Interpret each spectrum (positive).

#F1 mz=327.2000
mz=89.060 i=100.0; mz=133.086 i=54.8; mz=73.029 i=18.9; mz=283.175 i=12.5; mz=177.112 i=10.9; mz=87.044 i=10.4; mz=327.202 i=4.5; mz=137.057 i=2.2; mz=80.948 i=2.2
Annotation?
Likely heptaethylene glycol, OCCOCCOCCOCCOCCOCCOCCO (C14H30O8, [M+H]+). Likely class: Organooxygen compounds. Confidence 0.74. RT 179 s.
Peak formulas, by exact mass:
327.202 = C14H31O8+ precursor
283.175 = C12H27O7+ loss of C2H4O
177.112 = C8H17O4+
133.086 = C6H13O3+
89.060 = C4H9O2+
87.044 = C4H7O2+
73.029 = C3H5O2+
Ranked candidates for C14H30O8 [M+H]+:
heptaethylene glycol, OCCOCCOCCOCCOCCOCCOCCO: 74%
none of these: 26%

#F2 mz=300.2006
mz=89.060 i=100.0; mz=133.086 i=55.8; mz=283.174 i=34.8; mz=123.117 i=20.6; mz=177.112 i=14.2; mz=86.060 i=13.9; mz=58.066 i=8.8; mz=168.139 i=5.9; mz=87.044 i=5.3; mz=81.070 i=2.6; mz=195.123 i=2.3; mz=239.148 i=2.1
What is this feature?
Likely Hexaethylene glycol, OCCOCCOCCOCCOCCOCCO (C12H26O7, [M+NH4]+). Likely class: Organooxygen compounds. Confidence 0.80. RT 180 s.
Peak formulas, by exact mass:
283.174 = C12H27O7+ loss of NH3
168.139 = C10H18NO+
133.086 = C6H13O3+
123.117 = C9H15+
89.060 = C4H9O2+
87.044 = C4H7O2+
Ranked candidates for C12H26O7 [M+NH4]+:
Hexaethylene glycol, OCCOCCOCCOCCOCCOCCO: 80%
none of these: 20%

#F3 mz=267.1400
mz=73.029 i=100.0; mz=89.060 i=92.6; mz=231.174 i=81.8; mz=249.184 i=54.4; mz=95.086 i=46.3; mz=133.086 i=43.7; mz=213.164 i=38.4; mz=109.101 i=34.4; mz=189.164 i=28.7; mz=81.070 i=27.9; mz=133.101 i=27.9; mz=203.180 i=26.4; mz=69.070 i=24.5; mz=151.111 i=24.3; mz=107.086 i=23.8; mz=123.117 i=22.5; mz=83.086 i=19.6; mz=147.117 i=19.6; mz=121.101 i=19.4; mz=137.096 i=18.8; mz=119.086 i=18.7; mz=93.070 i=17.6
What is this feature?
Fragments with one fitting formula: 151.111 C10H15O+, 147.117 C11H15+, 137.096 C9H13O+, 133.101 C10H13+, 123.117 C9H15+, 121.101 C9H13+, 119.086 C9H11+, 109.101 C8H13+, 107.086 C8H11+, 95.086 C7H11+, 93.070 C7H9+, 89.060 C4H9O2+, 83.086 C6H11+, 81.070 C6H9+, 73.029 C3H5O2+, 69.070 C5H9+. RT 186 s.

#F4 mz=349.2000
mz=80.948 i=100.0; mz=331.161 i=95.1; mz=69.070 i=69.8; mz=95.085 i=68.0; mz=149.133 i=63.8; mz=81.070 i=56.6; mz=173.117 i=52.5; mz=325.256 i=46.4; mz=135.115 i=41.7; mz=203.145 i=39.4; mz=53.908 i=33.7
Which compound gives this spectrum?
Best ion formula, uncertain: C20H29O5+. RT 183 s.

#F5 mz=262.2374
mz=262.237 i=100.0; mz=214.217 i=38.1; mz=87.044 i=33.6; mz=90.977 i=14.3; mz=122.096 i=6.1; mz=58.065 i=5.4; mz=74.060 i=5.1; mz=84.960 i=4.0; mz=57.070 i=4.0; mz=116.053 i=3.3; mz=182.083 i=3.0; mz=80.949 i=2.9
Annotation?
Best ion formula, uncertain: C14H32NO3+. Confidence 0.75. RT 183 s.
Peak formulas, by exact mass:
262.237 = C14H32NO3+ precursor
214.217 = C13H28NO+ loss of CH4O2
122.096 = C8H12N+
87.044 = C4H7O2+
74.060 = C3H8NO+
58.065 = C3H8N+
57.070 = C4H9+
Ranked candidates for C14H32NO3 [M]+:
CCCCCCCCCC[N+](CO)(CO)CCO (in silico): 8%
CCCCCCCCCC[N+](O)(CCO)CCO (in silico): 5%
none of these: 87%

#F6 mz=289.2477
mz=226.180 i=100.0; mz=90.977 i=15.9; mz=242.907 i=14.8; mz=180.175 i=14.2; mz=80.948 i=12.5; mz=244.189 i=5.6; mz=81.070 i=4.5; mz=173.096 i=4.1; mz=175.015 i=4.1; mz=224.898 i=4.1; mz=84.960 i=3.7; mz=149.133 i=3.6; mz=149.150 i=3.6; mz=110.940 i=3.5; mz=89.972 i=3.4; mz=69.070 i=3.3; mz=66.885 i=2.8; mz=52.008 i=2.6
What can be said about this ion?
C15H33N2O3+; most likely C15H29NO3 as [M+NH4]+. No structure assigned. This scan alone may not settle the call. Confidence 0.77. RT 182 s.
Peak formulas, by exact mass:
226.180 = C13H24NO2+ loss of C2H9NO
180.175 = C12H22N+
81.070 = C6H9+
Ranked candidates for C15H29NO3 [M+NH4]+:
CN(C)C(=O)CCCCCCCCCCCC(=O)O (in silico): 4%
CCNC(=O)CCCCCCCCCCCC(=O)O (in silico): 4%
N-Dodecanoyl-N-methylglycine, CCCCCCCCCCCC(=O)N(C)CC(=O)O: 3%
Gly-C13:0, CCCCCCCCCCCCC(=O)NCC(=O)O: 3%
none of these: 86%

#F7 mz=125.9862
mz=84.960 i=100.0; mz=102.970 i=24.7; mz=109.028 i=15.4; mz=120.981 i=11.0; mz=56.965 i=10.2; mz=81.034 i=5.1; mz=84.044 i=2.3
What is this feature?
Likely calcium adduct ion: CaC3H4NO2+. Confidence 0.65. RT 181 s.

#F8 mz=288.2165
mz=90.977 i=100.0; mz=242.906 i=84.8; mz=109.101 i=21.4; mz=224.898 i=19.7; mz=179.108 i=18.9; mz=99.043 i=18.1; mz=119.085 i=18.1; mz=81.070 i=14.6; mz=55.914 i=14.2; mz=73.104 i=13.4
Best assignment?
Best ion formula, uncertain: C15H30NO4+. This scan alone may not settle the call. Some main peaks are unassigned, so the spectrum may be mixed. RT 187 s.

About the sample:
Source given for the study: environmental samples
Instrument: Q Exactive
Preparation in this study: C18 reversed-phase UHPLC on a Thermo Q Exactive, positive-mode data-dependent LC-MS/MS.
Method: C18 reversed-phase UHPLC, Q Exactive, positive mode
Title: EMP 500 Metabolomics
